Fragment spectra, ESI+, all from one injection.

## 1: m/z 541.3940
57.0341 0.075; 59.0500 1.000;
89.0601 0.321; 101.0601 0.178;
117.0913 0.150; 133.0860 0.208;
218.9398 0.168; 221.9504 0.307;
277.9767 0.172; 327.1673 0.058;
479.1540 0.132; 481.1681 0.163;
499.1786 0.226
[M+H]+ of C27H56O10; probably PPG (9), CC(O)COC(C)COC(C)COC(C)COC(C)COC(C)COC(C)COC(C)COC(C)CO or a near isomer. Likely class: Organooxygen compounds. Estimated probability 0.76. RT = 28.8 min.
Peak formulas, by exact mass: 57.0341: C3H5O+; 59.0500: C3H7O+; 89.0601: C4H9O2+; 101.0601: C5H9O2+; 117.0913: C6H13O2+; 133.0860: C6H13O3+; 327.1673: C13H27O9+
Possible structures for C27H56O10 [M+H]+ (probability): PPG (9), CC(O)COC(C)COC(C)COC(C)COC(C)COC(C)COC(C)COC(C)COC(C)CO: 0.49; none of these: 0.51

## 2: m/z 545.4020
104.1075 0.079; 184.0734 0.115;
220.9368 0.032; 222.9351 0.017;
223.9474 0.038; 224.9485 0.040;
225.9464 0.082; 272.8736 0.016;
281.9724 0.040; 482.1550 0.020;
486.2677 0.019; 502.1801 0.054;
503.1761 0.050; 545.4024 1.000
Low-mass fragments fit 104.1075 C5H14NO+. Formula: undetermined. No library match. RT = 28.8 min

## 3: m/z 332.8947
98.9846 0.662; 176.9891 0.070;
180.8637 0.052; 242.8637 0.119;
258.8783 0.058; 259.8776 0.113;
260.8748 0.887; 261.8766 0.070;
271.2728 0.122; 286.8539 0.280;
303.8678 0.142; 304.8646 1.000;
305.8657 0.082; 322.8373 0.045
Likely inorganic or metal-containing ion. Estimated probability 0.80. RT = 28.8 min

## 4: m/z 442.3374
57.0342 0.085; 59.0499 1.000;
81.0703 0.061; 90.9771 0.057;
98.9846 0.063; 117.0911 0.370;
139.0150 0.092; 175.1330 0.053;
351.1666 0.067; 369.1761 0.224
[M+NH4]+ of C21H44O8; probably PPG (7), CC(O)COC(C)COC(C)COC(C)COC(C)COC(C)COC(C)CO or a near isomer. Likely class: Organooxygen compounds. Estimated probability 0.89. RT = 28.8 min.
Peak formulas, by exact mass: 57.0342: C3H5O+; 59.0499: C3H7O+; 81.0703: C6H9+; 117.0911: C6H13O2+; 175.1330: C9H19O3+
Possible structures for C21H44O8 [M+NH4]+ (probability): PPG (7), CC(O)COC(C)COC(C)COC(C)COC(C)COC(C)COC(C)CO: 0.33; CC(O)COCC(C)OCC(C)OCC(C)OCC(C)OCC(C)OCC(C)O: 0.06; none of these: 0.61

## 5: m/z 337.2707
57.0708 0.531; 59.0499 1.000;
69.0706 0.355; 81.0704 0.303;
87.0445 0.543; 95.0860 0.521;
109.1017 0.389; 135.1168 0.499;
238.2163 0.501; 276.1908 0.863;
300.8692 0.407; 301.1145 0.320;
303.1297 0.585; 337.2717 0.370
Low-mass fragments fit 135.1168 C10H15+, 109.1017 C8H13+, 95.0860 C7H11+, 87.0445 C4H7O2+, 81.0704 C6H9+, 69.0706 C5H9+, 59.0499 C3H7O+. Formula: undetermined. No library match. RT = 28.8 min

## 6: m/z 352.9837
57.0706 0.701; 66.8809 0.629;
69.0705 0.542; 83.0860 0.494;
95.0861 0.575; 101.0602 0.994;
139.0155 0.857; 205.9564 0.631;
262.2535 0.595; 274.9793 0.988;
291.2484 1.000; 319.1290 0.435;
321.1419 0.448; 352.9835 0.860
Low-mass fragments fit 101.0602 C5H9O2+, 95.0861 C7H11+, 83.0860 C6H11+, 69.0705 C5H9+, 57.0706 C4H9+. Formula: undetermined. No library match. RT = 28.8 min

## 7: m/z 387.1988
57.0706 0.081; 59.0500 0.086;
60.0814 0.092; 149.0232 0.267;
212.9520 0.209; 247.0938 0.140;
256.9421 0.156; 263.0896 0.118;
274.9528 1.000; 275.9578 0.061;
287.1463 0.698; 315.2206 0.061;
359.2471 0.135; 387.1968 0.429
Low-mass fragments fit 60.0814 C3H10N+, 57.0706 C4H9+. Formula: undetermined. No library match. RT = 28.8 min

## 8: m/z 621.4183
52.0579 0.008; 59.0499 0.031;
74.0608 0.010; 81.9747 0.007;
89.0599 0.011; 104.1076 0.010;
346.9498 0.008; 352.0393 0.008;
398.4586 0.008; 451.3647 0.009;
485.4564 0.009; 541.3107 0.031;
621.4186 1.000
Ion formula C30H62NaO11+; adduct and structure open. This ion alone may not settle the call. RT = 28.9 min

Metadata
Organism or sample type: Bathymodiolus childressi
MS platform: Q Exactive
Preparation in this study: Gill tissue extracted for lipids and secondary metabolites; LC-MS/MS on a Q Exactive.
Material: gill tissue
Project: Bathymodiolus comp
Tags: metabolomics
